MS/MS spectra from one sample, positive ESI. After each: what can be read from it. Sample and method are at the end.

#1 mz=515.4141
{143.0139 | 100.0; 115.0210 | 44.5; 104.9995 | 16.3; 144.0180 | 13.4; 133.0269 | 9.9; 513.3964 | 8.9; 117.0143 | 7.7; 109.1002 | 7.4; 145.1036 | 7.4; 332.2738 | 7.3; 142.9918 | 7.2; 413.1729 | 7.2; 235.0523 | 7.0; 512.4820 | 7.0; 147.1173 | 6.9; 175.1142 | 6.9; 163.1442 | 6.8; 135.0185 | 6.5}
Tentative composition C30H59O4S+. Observed at 477 s.

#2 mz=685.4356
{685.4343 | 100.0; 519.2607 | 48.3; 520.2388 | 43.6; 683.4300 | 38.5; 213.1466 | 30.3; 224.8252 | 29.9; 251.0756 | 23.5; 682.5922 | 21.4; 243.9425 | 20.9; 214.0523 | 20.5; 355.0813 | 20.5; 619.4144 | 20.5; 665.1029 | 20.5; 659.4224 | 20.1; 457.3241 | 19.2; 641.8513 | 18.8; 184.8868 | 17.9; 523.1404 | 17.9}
Ion formula C42H63NaO4P+; adduct and structure open. Another ion of the same compound would help confirm this. Observed at 459 s.

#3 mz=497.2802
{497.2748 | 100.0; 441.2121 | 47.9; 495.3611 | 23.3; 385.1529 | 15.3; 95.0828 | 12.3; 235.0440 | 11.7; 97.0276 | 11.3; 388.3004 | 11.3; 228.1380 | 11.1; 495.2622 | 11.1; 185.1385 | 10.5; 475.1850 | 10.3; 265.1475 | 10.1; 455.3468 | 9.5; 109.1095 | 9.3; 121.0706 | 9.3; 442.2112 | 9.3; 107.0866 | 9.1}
Ion formula C28H43NaO4P+; adduct and structure open. Another ion of the same compound would help confirm this. Observed at 460 s.

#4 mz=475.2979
{251.0442 | 100.0 [C12H12O4P+]; 307.1074 | 50.1 [C16H20O4P+]; 363.1709 | 19.2 [C20H28O4P+]; 252.0470 | 10.7; 308.1120 | 5.9; 364.1780 | 5.7; 175.0130 | 4.2 [C6H8O4P+]; 147.1116 | 2.9; 269.0641 | 2.8; 236.8417 | 2.6; 250.0579 | 2.5; 145.8981 | 2.5; 222.1086 | 2.5; 183.8705 | 2.4; 239.2616 | 2.4; 115.0566 | 2.3; 141.1340 | 2.3; 239.0523 | 2.3}
Tentatively bis(2,4-ditert-butylphenyl) hydrogen phosphate, CC(C)(C)c1ccc(OP(=O)(O)Oc2ccc(C(C)(C)C)cc2C(C)(C)C)c(C(C)(C)C)c1 (C28H43O4P, [M+H]+). Observed at 460 s.
Ranked candidates for C28H43O4P [M+H]+: bis(2,4-ditert-butylphenyl) hydrogen phosphate, CC(C)(C)c1ccc(OP(=O)(O)Oc2ccc(C(C)(C)C)cc2C(C)(C)C)c(C(C)(C)C)c1 0.67; not listed 0.33

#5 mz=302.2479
{302.2463 | 100.0 [C20H32NO+ (precursor)]; 286.2143 | 43.1 [C19H28NO+ loss of CH4]; 287.2198 | 30.2; 272.1970 | 16.4 [C18H26NO+ loss of C2H6]; 230.1530 | 11.4 [C15H20NO+ loss of C5H12]; 245.1743 | 9.3; 219.1964 | 7.0; 288.2217 | 7.0; 273.2002 | 6.9; 212.2371 | 6.0; 202.1204 | 5.8 [C13H16NO+]; 174.0855 | 5.7; 157.9864 | 4.8; 181.0798 | 4.6; 232.1783 | 4.4; 271.1995 | 4.4; 275.8318 | 4.4; 259.2058 | 4.1 [C18H27O+ loss of C2H5N]}
Tentative composition C20H32NO+. A better scan would help confirm this. Observed at 458 s.

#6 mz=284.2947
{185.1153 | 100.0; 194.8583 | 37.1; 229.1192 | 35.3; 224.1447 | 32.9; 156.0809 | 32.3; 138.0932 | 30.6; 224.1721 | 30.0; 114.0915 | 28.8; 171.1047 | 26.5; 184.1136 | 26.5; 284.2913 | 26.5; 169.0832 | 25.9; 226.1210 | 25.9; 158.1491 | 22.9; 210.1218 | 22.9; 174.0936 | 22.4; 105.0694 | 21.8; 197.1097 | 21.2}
Tentative composition C18H38NO+. Much of the strong signal is not assigned to this ion. Observed at 459 s.

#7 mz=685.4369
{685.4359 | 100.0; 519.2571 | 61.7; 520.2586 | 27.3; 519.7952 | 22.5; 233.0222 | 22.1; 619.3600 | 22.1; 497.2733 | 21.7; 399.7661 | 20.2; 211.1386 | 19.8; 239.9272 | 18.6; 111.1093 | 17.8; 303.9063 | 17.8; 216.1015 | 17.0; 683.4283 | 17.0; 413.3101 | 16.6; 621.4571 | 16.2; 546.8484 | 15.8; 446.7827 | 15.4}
Ion formula C42H63NaO4P+; adduct and structure open. Another ion of the same compound would help confirm this. Observed at 461 s.

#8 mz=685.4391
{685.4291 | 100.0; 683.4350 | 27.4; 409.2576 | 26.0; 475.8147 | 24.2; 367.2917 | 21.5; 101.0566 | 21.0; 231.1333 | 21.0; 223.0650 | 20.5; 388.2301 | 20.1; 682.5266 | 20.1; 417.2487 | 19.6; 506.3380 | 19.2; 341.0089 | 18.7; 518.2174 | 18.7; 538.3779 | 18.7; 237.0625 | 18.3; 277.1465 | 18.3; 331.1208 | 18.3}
Tentative composition C42H63NaO4P+. Another ion of the same compound would help confirm this. Observed at 476 s.

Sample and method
MS platform: maXis
Study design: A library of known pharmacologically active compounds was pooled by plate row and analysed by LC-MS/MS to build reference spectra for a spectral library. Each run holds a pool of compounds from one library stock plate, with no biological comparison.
Preparation in this study: Stock compounds (10 mM DMSO) pooled per row into methanol, diluted to 10 µM; Kinetex C18 column, 7 min water-acetonitrile gradient with 0.1% formic acid; Bruker maXis qTOF, positive ESI, data-dependent MS/MS.
Extract: methanol
Run type: standard
Dose: 10 µM
Project: NIH Pharmacologically Active Library
